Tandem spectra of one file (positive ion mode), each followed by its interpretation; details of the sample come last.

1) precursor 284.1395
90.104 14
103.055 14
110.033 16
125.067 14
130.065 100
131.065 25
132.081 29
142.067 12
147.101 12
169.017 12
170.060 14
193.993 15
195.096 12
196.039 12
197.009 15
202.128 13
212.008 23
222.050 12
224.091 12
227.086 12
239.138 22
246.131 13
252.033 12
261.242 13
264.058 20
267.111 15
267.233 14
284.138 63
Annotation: C16H18N3O2+; most likely C16H17N3O2 as [M+H]+. No structure assigned. Some main peaks are unassigned, so the spectrum may be mixed. It comes off at 4.8 min.

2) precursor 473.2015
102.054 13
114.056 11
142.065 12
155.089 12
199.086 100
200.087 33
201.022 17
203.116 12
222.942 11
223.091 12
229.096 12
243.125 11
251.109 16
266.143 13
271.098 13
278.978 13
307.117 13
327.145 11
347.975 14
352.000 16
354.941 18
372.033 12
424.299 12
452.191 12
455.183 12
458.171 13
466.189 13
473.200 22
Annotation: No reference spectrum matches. No formula scored well. Mass differences fit C6H10O4 to 327.145. By mass alone: 114.056 C5H8NO2+, 102.054 C4H8NO2+. It comes off at 5.0 min.

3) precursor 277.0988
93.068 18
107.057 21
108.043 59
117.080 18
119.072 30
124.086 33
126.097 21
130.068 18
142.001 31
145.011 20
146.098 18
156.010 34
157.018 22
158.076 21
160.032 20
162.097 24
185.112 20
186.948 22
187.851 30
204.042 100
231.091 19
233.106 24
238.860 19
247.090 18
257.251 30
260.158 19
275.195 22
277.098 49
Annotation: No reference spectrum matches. No formula scored well. Mass differences fit CO2 to 233.106, CH2O2 to 231.091. It comes off at 5.3 min.

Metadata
Source given for the study: mixed oral bacterial isolates
Acquired on: maXis
Preparation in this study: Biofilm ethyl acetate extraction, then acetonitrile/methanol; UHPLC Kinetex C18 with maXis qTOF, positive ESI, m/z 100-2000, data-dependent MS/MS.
Run details: material: biofilm extract
Study: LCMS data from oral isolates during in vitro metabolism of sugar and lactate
